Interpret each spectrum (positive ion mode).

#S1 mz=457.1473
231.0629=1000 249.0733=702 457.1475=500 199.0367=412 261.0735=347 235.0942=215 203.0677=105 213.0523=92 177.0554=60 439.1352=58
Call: Likely formula C22H26O9 ([M+Na]+, ion C22H26NaO9+). Estimated probability 0.79. RT 4.5 min.
Annotated peaks: m/z 457.1475 C22H26NaO9+ precursor; m/z 261.0735 C12H14NaO5+ loss of C10H12O4; m/z 249.0733 C11H14NaO5+; m/z 235.0942 C11H16NaO4+; m/z 231.0629 C11H12NaO4+; m/z 213.0523 C11H10NaO3+; m/z 203.0677 C10H12NaO3+; m/z 199.0367 C10H8NaO3+; m/z 177.0554 C10H9O3+

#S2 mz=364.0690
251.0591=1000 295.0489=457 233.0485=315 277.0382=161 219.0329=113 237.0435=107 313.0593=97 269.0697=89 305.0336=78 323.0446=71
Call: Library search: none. Formula candidates: C13H18NO9S+ (95% of fragment height). If C13H18NO9S+: fragment formulas: 323.0446 C11H15O9S+, 305.0336 C11H13O8S+, 295.0489 C10H15O8S+, 277.0382 C10H13O7S+, 251.0591 C9H15O6S+, 237.0435 C8H13O6S+, 233.0485 C9H13O5S+, 219.0329 C8H11O5S+. RT 4.4 min.

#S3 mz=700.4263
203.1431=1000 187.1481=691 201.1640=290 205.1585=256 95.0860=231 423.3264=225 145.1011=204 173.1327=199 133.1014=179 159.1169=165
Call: Likely CC1(C)CCC2(C(=O)OC3OC(CO)C(O)C(O)C3O)CCC3(C)C(=CCC4C5(C)CC(O)C(O)C(CO)(CO)C5CCC43C)C2C1O or a close isomer (C36H58O12, [M+NH4]+). Estimated probability 0.71. RT 4.1 min.
Annotated peaks: m/z 205.1585 C14H21O+; m/z 203.1431 C14H19O+; m/z 201.1640 C15H21+; m/z 187.1481 C14H19+; m/z 173.1327 C13H17+; m/z 159.1169 C12H15+; m/z 145.1011 C11H13+; m/z 133.1014 C10H13+; m/z 95.0860 C7H11+

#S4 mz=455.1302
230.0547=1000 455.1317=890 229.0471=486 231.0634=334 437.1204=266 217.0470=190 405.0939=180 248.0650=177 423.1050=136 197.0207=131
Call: Best ion formula, uncertain: C22H24NaO9+. This ion alone may not settle the call. Estimated probability 0.79. RT 4.1 min.
Annotated peaks: m/z 455.1317 C22H24NaO9+ precursor; m/z 437.1204 C22H22NaO8+ loss of H2O; m/z 423.1050 C21H20NaO8+ loss of CH4O; m/z 231.0634 C11H12NaO4+; m/z 230.0547 C11H11NaO4+•; m/z 229.0471 C11H10NaO4+; m/z 217.0470 C10H10NaO4+; m/z 197.0207 C10H6NaO3+

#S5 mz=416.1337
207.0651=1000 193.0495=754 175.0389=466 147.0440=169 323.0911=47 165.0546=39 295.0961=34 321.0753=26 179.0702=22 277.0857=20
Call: Likely formula C21H18O8 ([M+NH4]+, ion C21H22NO8+). Estimated probability 0.86. RT 4.1 min.
Annotated peaks: m/z 207.0651 C11H11O4+; m/z 193.0495 C10H9O4+; m/z 175.0389 C10H7O3+; m/z 147.0440 C9H7O2+

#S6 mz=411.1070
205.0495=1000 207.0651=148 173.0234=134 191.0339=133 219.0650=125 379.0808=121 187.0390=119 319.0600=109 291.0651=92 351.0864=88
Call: Best ion formula, uncertain: C22H19O8+. Estimated probability 0.52. RT 4.3 min.
Annotated peaks: m/z 351.0864 C20H15O6+ loss of C2H4O2; m/z 319.0600 C19H11O5+ loss of C3H8O3; m/z 291.0651 C18H11O4+ loss of C4H8O4; m/z 219.0650 C12H11O4+ loss of C10H8O4; m/z 207.0651 C11H11O4+; m/z 205.0495 C11H9O4+; m/z 191.0339 C10H7O4+; m/z 187.0390 C11H7O3+

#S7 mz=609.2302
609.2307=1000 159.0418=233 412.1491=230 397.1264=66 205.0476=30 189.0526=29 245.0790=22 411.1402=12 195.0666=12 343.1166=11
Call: Tentatively COc1cc(CC2COC(c3cc(OC)c(OC(CO)C(O)c4ccc(O)c(OC)c4)c(OC)c3)C2CO)ccc1O or a related isomer (C31H38O11, [M+Na]+). Estimated probability 0.51. RT 4.0 min.
Annotated peaks: m/z 609.2307 C31H38NaO11+ precursor; m/z 412.1491 C21H25NaO7+•; m/z 397.1264 C20H22NaO7+; m/z 343.1166 C17H20NaO6+; m/z 245.0790 C12H14NaO4+; m/z 205.0476 C9H10NaO4+; m/z 195.0666 C10H11O4+; m/z 189.0526 C9H10NaO3+; m/z 159.0418 C8H8NaO2+
Chance of each structure for C31H38O11 [M+Na]+: 0.25 COc1cc(CC2COC(c3cc(OC)c(OC(CO)C(O)c4ccc(O)c(OC)c4)c(OC)c3)C2CO)ccc1O; 0.24 COc1cc(C(O)C(CO)Oc2c(OC)cc(C3Oc4c(OC)cc(CCCO)cc4C3CO)cc2OC)ccc1O; 0.51 other

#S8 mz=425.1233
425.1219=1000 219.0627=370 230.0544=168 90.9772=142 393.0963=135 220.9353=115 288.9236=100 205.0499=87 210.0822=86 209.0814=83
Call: Best ion formula, uncertain: C23H21O8+. A better scan would help confirm this. RT 4.2 min.

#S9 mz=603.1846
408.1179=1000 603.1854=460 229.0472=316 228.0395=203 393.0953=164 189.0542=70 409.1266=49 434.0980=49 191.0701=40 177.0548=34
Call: Likely formula C31H32O11 ([M+Na]+, ion C31H32NaO11+). Likely class: 2-arylbenzofuran flavonoids. A better scan would help confirm this. Estimated probability 0.91. RT 4.4 min.
Annotated peaks: m/z 603.1854 C31H32NaO11+ precursor; m/z 409.1266 C21H22NaO7+ loss of C10H10O4; m/z 408.1179 C21H21NaO7+•; m/z 393.0953 C20H18NaO7+; m/z 229.0472 C11H10NaO4+; m/z 228.0395 C11H9NaO4+•; m/z 189.0542 C11H9O3+
Chance of each structure for C31H32O11 [M+Na]+: 0.15 COc1cc(C(=O)C(CO)Oc2c(OC)cc(C3Oc4c(OC)cc(C=CC=O)cc4C3CO)cc2OC)ccc1O (in silico); 0.85 other

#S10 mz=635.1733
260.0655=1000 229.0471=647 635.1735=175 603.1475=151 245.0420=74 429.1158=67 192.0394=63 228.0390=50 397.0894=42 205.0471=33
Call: Best ion formula, uncertain: C31H32NaO13+. Estimated probability 0.66. RT 4.5 min.
Annotated peaks: m/z 635.1735 C31H32NaO13+ precursor; m/z 603.1475 C30H28NaO12+ loss of CH4O; m/z 429.1158 C20H22NaO9+; m/z 397.0894 C19H18NaO8+; m/z 260.0655 C12H13NaO5+•; m/z 245.0420 C11H10NaO5+; m/z 229.0471 C11H10NaO4+

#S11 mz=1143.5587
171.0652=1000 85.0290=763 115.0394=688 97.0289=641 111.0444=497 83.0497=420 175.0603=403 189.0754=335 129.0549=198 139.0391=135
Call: Best ion formula, uncertain: C56H87O24+. Likely class: Prenol lipids. Estimated probability 0.78. RT 4.0 min.
Annotated peaks: m/z 189.0754 C8H13O5+; m/z 175.0603 C7H11O5+; m/z 171.0652 C8H11O4+; m/z 139.0391 C7H7O3+; m/z 129.0549 C6H9O3+; m/z 115.0394 C5H7O3+; m/z 111.0444 C6H7O2+; m/z 97.0289 C5H5O2+; m/z 85.0290 C4H5O2+; m/z 83.0497 C5H7O+

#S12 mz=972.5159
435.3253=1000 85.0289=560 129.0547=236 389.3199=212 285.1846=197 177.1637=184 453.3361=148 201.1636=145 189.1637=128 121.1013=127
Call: Likely formula C48H74O19 ([M+NH4]+, ion C48H78NO19+). Estimated probability 0.98. RT 4.1 min.
Annotated peaks: m/z 453.3361 C30H45O3+; m/z 201.1636 C15H21+; m/z 189.1637 C14H21+; m/z 177.1637 C13H21+; m/z 129.0547 C6H9O3+; m/z 121.1013 C9H13+; m/z 85.0289 C4H5O2+
Chance of each structure for C48H74O19 [M+NH4]+: 0.32 CC1OC(OC2C(OC3C(OC4CCC5(C)C(CCC6(C)C5CC=C5C7CC8(C)CC(OC8=O)C7(C)CCC56C)C4(C)CO)OC(C(=O)O)C(O)C3O)OC(CO)C(O)C2O)C(O)C(O)C1O; 0.06 Dumortierinoside A, CC1OC(OC2C(OC3C(OC4CCC5(C)C(CCC6(C)C5CC=C5C7CC(C)(C)CC(O)C78CC(OC8=O)C56C)C4(C)C)OC(C(=O)O)C(O)C3O)OC(CO)C(O)C2O)C(O)C(O)C1O; 0.06 CC1OC(OC2C(OC3C(OC4CCC5(C)C(CCC6(C)C5CC=C5C7CC(C)(C(=O)O)CC(=O)C7(C)CCC56C)C4(C)C)OC(C(=O)O)C(O)C3O)OC(CO)C(O)C2O)C(O)C(O)C1O; 0.56 other

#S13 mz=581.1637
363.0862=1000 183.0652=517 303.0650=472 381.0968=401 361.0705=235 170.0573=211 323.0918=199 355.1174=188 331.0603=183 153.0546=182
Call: Best ion formula, uncertain: C30H29O12+. Estimated probability 0.74. RT 4.4 min.
Annotated peaks: m/z 381.0968 C21H17O7+; m/z 363.0862 C21H15O6+; m/z 361.0705 C21H13O6+; m/z 355.1174 C20H19O6+; m/z 331.0603 C20H11O5+; m/z 323.0918 C19H15O5+; m/z 303.0650 C19H11O4+; m/z 183.0652 C9H11O4+; m/z 170.0573 C8H10O4+•; m/z 153.0546 C8H9O3+

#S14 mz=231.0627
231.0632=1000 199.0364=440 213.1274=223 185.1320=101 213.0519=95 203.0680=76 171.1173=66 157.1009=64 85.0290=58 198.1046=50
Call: Likely formula C11H12O4 ([M+Na]+, ion C11H12NaO4+). A better scan would help confirm this. Estimated probability 0.79. RT 4.1 min.
Annotated peaks: m/z 231.0632 C11H12NaO4+ precursor; m/z 213.0519 C11H10NaO3+ loss of H2O; m/z 203.0680 C10H12NaO3+ loss of CO; m/z 199.0364 C10H8NaO3+ loss of CH4O; m/z 85.0290 C4H5O2+ loss of C7H7NaO2

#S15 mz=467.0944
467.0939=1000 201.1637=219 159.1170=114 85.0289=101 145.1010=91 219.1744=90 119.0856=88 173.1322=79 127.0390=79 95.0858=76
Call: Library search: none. No formula scored well. Fragments with one fitting formula: 159.1170 C12H15+, 127.0390 C6H7O3+, 119.0856 C9H11+, 95.0858 C7H11+, 85.0289 C4H5O2+. RT 4.3 min.

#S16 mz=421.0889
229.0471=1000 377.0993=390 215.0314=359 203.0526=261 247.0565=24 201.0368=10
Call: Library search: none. Formula candidates: C21H18NaO8+ (95% of fragment height). The first would be C21H18O8 as [M+Na]+. If C21H18NaO8+: peaks explained: 377.0993 C20H18NaO6+, 229.0471 C11H10NaO4+, 215.0314 C10H8NaO4+. Losses from the precursor: CO2 to 377.0993. RT 4.1 min.

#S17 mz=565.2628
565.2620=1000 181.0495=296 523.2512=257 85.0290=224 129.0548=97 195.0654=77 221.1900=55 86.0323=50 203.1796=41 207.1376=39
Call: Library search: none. No formula scored well. Fragments with one fitting formula: 129.0548 C6H9O3+, 85.0290 C4H5O2+. RT 4.0 min.

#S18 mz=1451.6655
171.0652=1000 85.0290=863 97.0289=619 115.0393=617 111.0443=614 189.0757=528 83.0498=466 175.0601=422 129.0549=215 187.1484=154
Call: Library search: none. No formula scored well. Fragments with one fitting formula: 129.0549 C6H9O3+, 115.0393 C5H7O3+, 111.0443 C6H7O2+, 97.0289 C5H5O2+, 85.0290 C4H5O2+, 83.0498 C5H7O+. RT 4.0 min.

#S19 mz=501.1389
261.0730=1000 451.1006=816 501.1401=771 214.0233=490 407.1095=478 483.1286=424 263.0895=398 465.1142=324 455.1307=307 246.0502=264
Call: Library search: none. No formula scored well. Losses from the precursor: H2O to 483.1286. RT 3.9 min.

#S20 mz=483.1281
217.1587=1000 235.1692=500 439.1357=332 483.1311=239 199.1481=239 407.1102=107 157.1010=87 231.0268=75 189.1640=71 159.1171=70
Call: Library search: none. No formula scored well. Fragments with one fitting formula: 159.1171 C12H15+. RT 4.3 min.

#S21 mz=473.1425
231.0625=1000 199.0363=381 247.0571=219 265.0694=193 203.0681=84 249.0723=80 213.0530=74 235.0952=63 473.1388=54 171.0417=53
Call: Likely formula C22H26O10 ([M+Na]+, ion C22H26NaO10+). Estimated probability 0.71. RT 4.5 min.
Annotated peaks: m/z 473.1388 C22H26NaO10+ precursor; m/z 265.0694 C11H14NaO6+; m/z 235.0952 C11H16NaO4+; m/z 231.0625 C11H12NaO4+; m/z 213.0530 C11H10NaO3+; m/z 203.0681 C10H12NaO3+; m/z 199.0363 C10H8NaO3+; m/z 171.0417 C9H8NaO2+

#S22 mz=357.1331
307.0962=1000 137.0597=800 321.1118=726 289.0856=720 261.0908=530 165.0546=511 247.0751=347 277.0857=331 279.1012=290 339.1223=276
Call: Ion formula C20H21O6+; adduct and structure open. Estimated probability 1.00. RT 4.2 min.
Annotated peaks: m/z 277.0857 C18H13O3+ loss of C2H8O3; m/z 261.0908 C18H13O2+ loss of C2H8O4; m/z 247.0751 C17H11O2+ loss of C3H10O4; m/z 165.0546 C9H9O3+ loss of C11H12O3; m/z 137.0597 C8H9O2+

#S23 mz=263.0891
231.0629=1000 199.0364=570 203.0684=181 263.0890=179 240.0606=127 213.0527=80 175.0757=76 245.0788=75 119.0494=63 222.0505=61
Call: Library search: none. No formula scored well. Losses from the precursor: CH4O to 231.0629, C2H4O2 to 203.0684. RT 4.1 min.

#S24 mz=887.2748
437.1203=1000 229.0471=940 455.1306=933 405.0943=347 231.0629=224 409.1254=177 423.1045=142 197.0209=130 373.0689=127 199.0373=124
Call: Best ion formula, uncertain: C44H48NaO18+. RT 4.3 min.

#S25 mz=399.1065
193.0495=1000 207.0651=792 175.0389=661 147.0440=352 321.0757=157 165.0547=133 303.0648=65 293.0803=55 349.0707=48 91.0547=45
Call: Best ion formula, uncertain: C21H19O8+. Estimated probability 0.54. RT 4.1 min.
Annotated peaks: m/z 349.0707 C20H13O6+ loss of CH6O2; m/z 321.0757 C19H13O5+ loss of C2H6O3; m/z 207.0651 C11H11O4+ loss of C10H8O4; m/z 193.0495 C10H9O4+; m/z 175.0389 C10H7O3+; m/z 165.0547 C9H9O3+; m/z 147.0440 C9H7O2+; m/z 91.0547 C7H7+

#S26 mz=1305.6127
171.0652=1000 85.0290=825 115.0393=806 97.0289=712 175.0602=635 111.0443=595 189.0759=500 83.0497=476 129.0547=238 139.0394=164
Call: Tentatively CC(=O)OCC1(O)COC(OC2C(O)C(OC3C(OC(=O)C45CCC(C)(C)CC4C4=CCC6C7(C)CC(O)C(OC8OC(CO)C(O)C(O)C8O)C(C)(C(=O)O)C7CCC6(C)C4(C)CC5)OC(C)C(OC(C)=O)C3O)OC(C)C2OC2OCC(O)C(O)C2O)C1O or a related isomer (C62H96O29, [M+H]+). Estimated probability 0.51. RT 4.0 min.
Annotated peaks: m/z 189.0759 C8H13O5+; m/z 175.0602 C7H11O5+; m/z 171.0652 C8H11O4+; m/z 139.0394 C7H7O3+; m/z 129.0547 C6H9O3+; m/z 115.0393 C5H7O3+; m/z 111.0443 C6H7O2+; m/z 97.0289 C5H5O2+; m/z 85.0290 C4H5O2+; m/z 83.0497 C5H7O+

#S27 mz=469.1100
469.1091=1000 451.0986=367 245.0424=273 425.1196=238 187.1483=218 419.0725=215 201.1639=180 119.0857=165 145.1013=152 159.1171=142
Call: Likely formula C22H22O10 ([M+Na]+, ion C22H22NaO10+). This ion alone may not settle the call. Estimated probability 0.90. RT 4.1 min.
Annotated peaks: m/z 469.1091 C22H22NaO10+ precursor; m/z 245.0424 C11H10NaO5+; m/z 187.1483 C14H19+; m/z 159.1171 C12H15+; m/z 145.1013 C11H13+; m/z 119.0857 C9H11+

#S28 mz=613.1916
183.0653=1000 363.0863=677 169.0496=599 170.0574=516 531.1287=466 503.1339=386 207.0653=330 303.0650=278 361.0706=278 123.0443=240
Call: Likely formula C31H32O13 ([M+H]+, ion C31H33O13+). Estimated probability 0.86. RT 4.5 min.
Annotated peaks: m/z 531.1287 C29H23O10+ loss of C2H10O3; m/z 503.1339 C28H23O9+ loss of C3H10O4; m/z 363.0863 C21H15O6+; m/z 361.0706 C21H13O6+; m/z 303.0650 C19H11O4+; m/z 207.0653 C11H11O4+; m/z 183.0653 C9H11O4+; m/z 170.0574 C8H10O4+•; m/z 169.0496 C8H9O4+; m/z 123.0443 C7H7O2+

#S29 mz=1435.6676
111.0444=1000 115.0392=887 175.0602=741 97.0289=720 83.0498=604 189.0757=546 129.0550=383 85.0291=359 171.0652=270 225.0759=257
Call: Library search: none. No formula scored well. Fragments with one fitting formula: 129.0550 C6H9O3+, 115.0392 C5H7O3+, 111.0444 C6H7O2+, 97.0289 C5H5O2+, 85.0291 C4H5O2+, 83.0498 C5H7O+. RT 4.0 min.

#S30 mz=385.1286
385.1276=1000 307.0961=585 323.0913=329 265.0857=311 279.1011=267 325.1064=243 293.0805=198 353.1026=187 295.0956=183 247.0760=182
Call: Ion formula C21H21O7+; adduct and structure open. Estimated probability 1.00. RT 4.2 min.
Annotated peaks: m/z 385.1276 C21H21O7+ precursor; m/z 353.1026 C20H17O6+ loss of CH4O; m/z 323.0913 C19H15O5+ loss of C2H6O2; m/z 265.0857 C17H13O3+ loss of C4H8O4; m/z 247.0760 C17H11O2+ loss of C4H10O5

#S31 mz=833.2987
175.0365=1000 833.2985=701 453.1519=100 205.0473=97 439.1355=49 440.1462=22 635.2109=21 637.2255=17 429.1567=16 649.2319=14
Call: Likely formula C42H50O16 ([M+Na]+, ion C42H50NaO16+). Estimated probability 0.84. RT 4.2 min.
Annotated peaks: m/z 833.2985 C42H50NaO16+ precursor; m/z 453.1519 C23H26NaO8+; m/z 205.0473 C9H10NaO4+; m/z 175.0365 C8H8NaO3+
Chance of each structure for C42H50O16 [M+Na]+: 0.22 COc1cc(C(O)C(CO)Oc2c(OC)cc(C3OCC4C(c5cc(OC)c(OC(CO)C(O)c6ccc(O)c(OC)c6)c(OC)c5)OCC34)cc2OC)ccc1O; 0.06 COc1cc(C(O)C(CO)Oc2ccc(C(O)C(CO)Oc3c(OC)cc(C4OCC5C(c6cc(OC)c(O)c(OC)c6)OCC45)cc3OC)cc2OC)ccc1O; 0.05 COc1cc(C(O)C(CO)Oc2c(OC)cc(C(O)C(CO)Oc3c(OC)cc(C4Oc5c(OC)cc(C=CCO)cc5C4CO)cc3OC)cc2OC)ccc1O; 0.04 COc1cc(C(O)C(CO)Oc2c(OC)cc(C3OCC4C(c5cc(OC)c(OC(CO)C(O)c6cccc(O)c6OC)c(OC)c5)OCC34)cc2OC)ccc1O; 0.63 other

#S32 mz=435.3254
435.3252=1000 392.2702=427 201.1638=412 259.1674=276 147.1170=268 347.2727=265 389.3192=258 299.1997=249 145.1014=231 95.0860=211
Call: Ion formula C30H43O2+; adduct and structure open. Estimated probability 1.00. RT 4.1 min.
Annotated peaks: m/z 435.3252 C30H43O2+ precursor; m/z 201.1638 C15H21+; m/z 147.1170 C11H15+; m/z 145.1014 C11H13+; m/z 95.0860 C7H11+

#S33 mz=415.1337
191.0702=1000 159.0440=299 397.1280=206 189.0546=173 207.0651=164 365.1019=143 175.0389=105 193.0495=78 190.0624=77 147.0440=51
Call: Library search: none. Formula candidates: C13H29NaO11P+ (79% of fragment height). RT 4.2 min.

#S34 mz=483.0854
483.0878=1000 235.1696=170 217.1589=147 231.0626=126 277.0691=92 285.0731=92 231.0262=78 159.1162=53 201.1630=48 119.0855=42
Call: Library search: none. No formula scored well. Fragments with one fitting formula: 119.0855 C9H11+. RT 4.2 min.

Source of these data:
Sample origin: Stachytarpheta cayennensis
Acquired on: Q Exactive
Sample metadata: extract: methanol-water (4:1); latitude and longitude as deposited: 21.63 N, 158.05 W; material: plant; method: C18 reverse phase, positive mode, Q Exactive
Study: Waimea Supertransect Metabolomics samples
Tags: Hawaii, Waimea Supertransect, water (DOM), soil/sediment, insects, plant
